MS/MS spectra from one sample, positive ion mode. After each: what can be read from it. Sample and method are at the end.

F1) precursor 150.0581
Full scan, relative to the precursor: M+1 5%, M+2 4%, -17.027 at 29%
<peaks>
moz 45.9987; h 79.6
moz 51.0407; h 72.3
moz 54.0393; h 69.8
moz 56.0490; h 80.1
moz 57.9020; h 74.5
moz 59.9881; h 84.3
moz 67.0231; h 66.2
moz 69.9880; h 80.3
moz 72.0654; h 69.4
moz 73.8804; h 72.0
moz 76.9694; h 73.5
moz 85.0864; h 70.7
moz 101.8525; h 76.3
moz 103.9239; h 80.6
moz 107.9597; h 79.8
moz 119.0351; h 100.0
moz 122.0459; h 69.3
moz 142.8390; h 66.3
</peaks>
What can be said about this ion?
Best ion formula, uncertain: C5H12NO2S+. Some main peaks are unassigned, so the spectrum may be mixed. It comes off at 15.5 min. Collision energy 50.

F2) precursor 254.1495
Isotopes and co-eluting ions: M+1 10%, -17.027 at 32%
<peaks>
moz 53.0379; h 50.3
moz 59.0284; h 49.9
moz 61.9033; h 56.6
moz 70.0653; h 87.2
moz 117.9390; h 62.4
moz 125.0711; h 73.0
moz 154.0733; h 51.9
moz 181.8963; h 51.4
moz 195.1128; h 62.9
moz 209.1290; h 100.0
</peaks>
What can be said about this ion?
Best ion formula, uncertain: C12H20N3O3+. A better scan would help confirm this. It comes off at 15.3 min. Collision energy 50.
Peaks: 53.0379: C4H5+ | 70.0653: C4H8N+ | 125.0711: C6H9N2O+ | 154.0733: C7H10N2O2+• | 195.1128: C10H15N2O2+ | 209.1290: C11H17N2O2+

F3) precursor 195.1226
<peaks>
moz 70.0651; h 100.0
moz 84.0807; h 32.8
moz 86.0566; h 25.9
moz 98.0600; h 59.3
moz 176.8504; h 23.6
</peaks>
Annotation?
By mass alone: 98.0600 C5H8NO+, 84.0807 C5H10N+, 70.0651 C4H8N+. Commonly read as 84.0807 (lysine or pipecolate immonium), 70.0651 (proline immonium), though other structures fit. The spectrum may be mixed. It comes off at 15.8 min. Collision energy 50.

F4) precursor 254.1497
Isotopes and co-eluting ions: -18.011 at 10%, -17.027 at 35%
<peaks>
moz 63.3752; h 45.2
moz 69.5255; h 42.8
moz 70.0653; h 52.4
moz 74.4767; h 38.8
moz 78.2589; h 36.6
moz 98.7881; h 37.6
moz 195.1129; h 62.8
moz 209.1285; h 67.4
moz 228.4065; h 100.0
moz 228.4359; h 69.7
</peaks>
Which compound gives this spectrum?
Ion C12H20N3O3+, likely [M+H]+ of C12H19N3O3; structure open. Some main peaks are unassigned, so the spectrum may be mixed. It comes off at 16.0 min. Collision energy 50.

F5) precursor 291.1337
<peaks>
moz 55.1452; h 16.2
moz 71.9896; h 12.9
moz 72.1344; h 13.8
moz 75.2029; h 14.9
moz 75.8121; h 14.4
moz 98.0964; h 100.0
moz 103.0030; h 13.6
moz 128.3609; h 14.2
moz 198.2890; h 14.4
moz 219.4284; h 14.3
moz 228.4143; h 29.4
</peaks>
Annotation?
The ion is C15H19N2O4+. A better scan would help confirm this. Some main peaks are unassigned, so the spectrum may be mixed. The spectrum may be mixed. It comes off at 16.4 min. Collision energy 50.

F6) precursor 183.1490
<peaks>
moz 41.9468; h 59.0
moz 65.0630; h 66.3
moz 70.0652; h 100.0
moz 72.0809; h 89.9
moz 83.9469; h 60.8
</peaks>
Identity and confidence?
Ion C10H19N2O+, likely [M+H]+ of C10H18N2O; structure open. The spectrum may be mixed. It comes off at 15.4 min. Collision energy 50.
Peaks: 70.0652: C4H8N+ | 72.0809: C4H10N+

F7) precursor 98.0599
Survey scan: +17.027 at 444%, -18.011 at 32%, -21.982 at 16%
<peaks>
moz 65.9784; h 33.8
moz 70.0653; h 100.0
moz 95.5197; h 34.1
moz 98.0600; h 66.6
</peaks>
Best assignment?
The ion is C5H8NO+. A better scan would help confirm this. It comes off at 15.2 min. Collision energy 50.
Peaks: 70.0653: C4H8N+ | 98.0600: C5H8NO+ precursor
Chance of each structure for C5H9NO2 [M+H-H2O]+: 4-iminopentanoic acid, CC(=N)CCC(=O)O 0.11 | none of these 0.89

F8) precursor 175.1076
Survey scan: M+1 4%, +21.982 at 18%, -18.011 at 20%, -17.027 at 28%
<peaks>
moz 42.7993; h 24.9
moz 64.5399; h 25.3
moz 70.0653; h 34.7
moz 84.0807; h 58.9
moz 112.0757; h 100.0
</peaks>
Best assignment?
The ion is C7H15N2O3+. Likely class: Carboxylic acids and derivatives. It comes off at 16.0 min. Collision energy 50.
Peaks: 70.0653: C4H8N+ | 84.0807: C5H10N+ | 112.0757: C6H10NO+
Chance of each structure for C7H14N2O3 [M+H]+: N-epsilon-Formyl-L-lysine, NC(CCCCNC=O)C(=O)O 0.20 | none of these 0.80

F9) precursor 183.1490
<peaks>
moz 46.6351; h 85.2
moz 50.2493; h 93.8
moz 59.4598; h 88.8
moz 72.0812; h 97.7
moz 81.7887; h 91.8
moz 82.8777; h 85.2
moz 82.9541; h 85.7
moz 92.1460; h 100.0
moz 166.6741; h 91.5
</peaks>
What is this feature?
Best ion formula, uncertain: C10H19N2O+. Some main peaks are unassigned, so the spectrum may be mixed. The spectrum may be mixed. It comes off at 16.6 min. Collision energy 50.

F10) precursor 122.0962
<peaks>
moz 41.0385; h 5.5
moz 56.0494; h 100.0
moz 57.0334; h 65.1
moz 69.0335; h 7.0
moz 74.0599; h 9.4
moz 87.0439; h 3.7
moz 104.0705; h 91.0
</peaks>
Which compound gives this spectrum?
The ion is C8H12N+. The spectrum may be mixed. It comes off at 16.5 min. Collision energy 50.

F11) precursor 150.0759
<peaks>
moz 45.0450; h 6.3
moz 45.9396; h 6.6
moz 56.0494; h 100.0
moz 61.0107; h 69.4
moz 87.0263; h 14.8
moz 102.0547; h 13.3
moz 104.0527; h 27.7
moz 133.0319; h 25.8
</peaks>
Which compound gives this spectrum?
Ion C5H12NO4+, likely [M+H]+ of C5H11NO4; structure open. Some main peaks are unassigned, so the spectrum may be mixed. The spectrum may be mixed. It comes off at 15.3 min. Collision energy 50.

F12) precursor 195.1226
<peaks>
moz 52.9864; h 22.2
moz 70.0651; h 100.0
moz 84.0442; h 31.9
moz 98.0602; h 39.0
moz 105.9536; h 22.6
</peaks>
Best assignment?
By mass alone: 98.0602 C5H8NO+, 84.0442 C4H6NO+, 70.0651 C4H8N+. Commonly read as 84.0442 (glutamate or glutamine fragment), 70.0651 (proline immonium), though other structures fit. The spectrum may be mixed. It comes off at 16.8 min. Collision energy 50.

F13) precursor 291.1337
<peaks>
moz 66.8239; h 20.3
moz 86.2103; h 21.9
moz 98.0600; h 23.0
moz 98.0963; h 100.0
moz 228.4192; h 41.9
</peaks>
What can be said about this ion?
Ion C15H19N2O4+, likely [M+H]+ of C15H18N2O4; structure open. The spectrum may be mixed. It comes off at 15.7 min. Collision energy 50.
Peaks: 98.0600: C5H8NO+ | 98.0963: C6H12N+

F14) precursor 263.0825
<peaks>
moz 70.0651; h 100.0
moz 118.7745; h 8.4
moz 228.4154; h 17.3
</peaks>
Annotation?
The ion is C8H20KN2O3S+. Likely class: Organic sulfonic acids and derivatives. Another ion of the same compound would help confirm this. The spectrum may be mixed. It comes off at 15.1 min. Collision energy 50.
Peaks: 70.0651: C4H8N+

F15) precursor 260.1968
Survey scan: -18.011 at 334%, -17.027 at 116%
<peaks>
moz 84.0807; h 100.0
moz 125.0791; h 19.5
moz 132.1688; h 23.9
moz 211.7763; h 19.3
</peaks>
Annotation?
Ion C12H26N3O3+, likely [M+H]+ of C12H25N3O3; structure open. A better scan would help confirm this. It comes off at 15.3 min. Collision energy 50.
Peaks: 84.0807: C5H10N+

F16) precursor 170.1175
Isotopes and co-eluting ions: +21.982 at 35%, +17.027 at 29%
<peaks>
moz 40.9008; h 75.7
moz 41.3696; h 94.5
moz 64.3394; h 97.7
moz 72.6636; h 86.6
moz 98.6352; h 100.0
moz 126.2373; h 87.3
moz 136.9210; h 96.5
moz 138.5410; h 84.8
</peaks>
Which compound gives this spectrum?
The ion is C9H16NO2+. A better scan would help confirm this. Some main peaks are unassigned, so the spectrum may be mixed. It comes off at 15.2 min. Collision energy 50.

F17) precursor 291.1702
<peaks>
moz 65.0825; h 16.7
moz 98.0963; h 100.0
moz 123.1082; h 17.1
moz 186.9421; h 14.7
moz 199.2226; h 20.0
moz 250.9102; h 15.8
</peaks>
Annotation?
Best ion formula, uncertain: C16H23N2O3+. The spectrum may be mixed. It comes off at 15.4 min. Collision energy 50.
Peaks: 98.0963: C6H12N+
Chance of each structure for C16H22N2O3 [M+H]+: ethyl piperidinoacetylaminobenzoate, CCOC(=O)c1ccc(NC(=O)CN2CCCCC2)cc1 0.46 | none of these 0.54

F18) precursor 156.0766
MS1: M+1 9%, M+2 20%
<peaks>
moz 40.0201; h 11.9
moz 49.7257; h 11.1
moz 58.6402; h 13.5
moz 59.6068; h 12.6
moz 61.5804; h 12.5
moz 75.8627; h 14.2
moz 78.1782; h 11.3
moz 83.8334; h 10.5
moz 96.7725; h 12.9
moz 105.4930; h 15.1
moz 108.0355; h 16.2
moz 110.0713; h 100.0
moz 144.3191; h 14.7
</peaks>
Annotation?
Ion C6H10N3O2+, likely [M+H]+ of C6H9N3O2; structure open. Some main peaks are unassigned, so the spectrum may be mixed. It comes off at 15.8 min. Collision energy 50.

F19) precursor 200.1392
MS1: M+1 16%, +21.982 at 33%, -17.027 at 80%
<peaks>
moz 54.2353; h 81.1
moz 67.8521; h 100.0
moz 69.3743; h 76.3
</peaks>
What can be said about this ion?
The ion is C9H18N3O2+. A better scan would help confirm this. Some main peaks are unassigned, so the spectrum may be mixed. It comes off at 15.8 min. Collision energy 50.

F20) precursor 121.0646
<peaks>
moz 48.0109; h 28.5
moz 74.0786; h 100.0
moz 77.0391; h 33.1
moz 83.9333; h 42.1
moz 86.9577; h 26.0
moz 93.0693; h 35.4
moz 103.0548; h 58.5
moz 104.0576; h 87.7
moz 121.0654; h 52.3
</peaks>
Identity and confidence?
The ion is C8H9O+. The spectrum may be mixed. It comes off at 16.6 min. Collision energy 50.

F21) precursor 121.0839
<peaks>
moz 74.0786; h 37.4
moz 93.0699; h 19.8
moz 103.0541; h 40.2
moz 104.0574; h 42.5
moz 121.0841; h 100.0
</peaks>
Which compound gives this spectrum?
The ion is C8H10N+. The selected precursor is its M+1 isotope peak. The spectrum may be mixed. It comes off at 16.0 min. Collision energy 50.

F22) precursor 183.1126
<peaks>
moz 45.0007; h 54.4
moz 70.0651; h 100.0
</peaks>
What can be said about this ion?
Ion C9H15N2O2+, likely [M+H]+ of C9H14N2O2; structure open. A better scan would help confirm this. The spectrum may be mixed. It comes off at 16.2 min. Collision energy 50.
Peaks: 70.0651: C4H8N+

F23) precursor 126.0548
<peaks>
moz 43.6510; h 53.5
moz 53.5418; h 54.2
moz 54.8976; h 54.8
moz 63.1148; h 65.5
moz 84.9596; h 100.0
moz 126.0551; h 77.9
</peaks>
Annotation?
The ion is C6H8NO2+. A better scan would help confirm this. Some main peaks are unassigned, so the spectrum may be mixed. The spectrum may be mixed. It comes off at 15.5 min. Collision energy 50.

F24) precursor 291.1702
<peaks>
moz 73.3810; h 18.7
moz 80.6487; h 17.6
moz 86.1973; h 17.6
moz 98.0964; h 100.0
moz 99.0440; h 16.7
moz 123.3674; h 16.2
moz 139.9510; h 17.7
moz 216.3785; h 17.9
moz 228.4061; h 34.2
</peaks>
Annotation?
Best ion formula, uncertain: C16H23N2O3+. Some main peaks are unassigned, so the spectrum may be mixed. The spectrum may be mixed. It comes off at 15.9 min. Collision energy 50.

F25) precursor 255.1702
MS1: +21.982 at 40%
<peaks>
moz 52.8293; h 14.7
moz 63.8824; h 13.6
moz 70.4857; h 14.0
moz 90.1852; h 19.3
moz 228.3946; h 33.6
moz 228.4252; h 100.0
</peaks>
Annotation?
Best ion formula, uncertain: C13H23N2O3+. A better scan would help confirm this. Some main peaks are unassigned, so the spectrum may be mixed. It comes off at 15.1 min. Collision energy 50.

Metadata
Organism or sample type: Escherichia coli
Acquired on: Thermo Orbitrap Exploris 240
Material: culture supernatant
Dose: 4x MIC
Time: 4 h
Strain: clinical isolate
Data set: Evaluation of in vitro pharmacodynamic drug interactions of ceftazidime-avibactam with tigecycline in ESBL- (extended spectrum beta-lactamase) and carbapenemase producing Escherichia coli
